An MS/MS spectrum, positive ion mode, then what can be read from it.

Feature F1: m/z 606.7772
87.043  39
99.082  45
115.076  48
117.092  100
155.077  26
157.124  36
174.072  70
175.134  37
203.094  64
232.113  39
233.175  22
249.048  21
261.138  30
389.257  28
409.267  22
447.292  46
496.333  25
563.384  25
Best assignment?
Fragments with one fitting formula: 157.124 C9H17O2+, 87.043 C4H7O2+. Formula: undetermined. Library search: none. Retention time: 633 s.

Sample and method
Organism: Homo sapiens
Instrument: maXis
Preparation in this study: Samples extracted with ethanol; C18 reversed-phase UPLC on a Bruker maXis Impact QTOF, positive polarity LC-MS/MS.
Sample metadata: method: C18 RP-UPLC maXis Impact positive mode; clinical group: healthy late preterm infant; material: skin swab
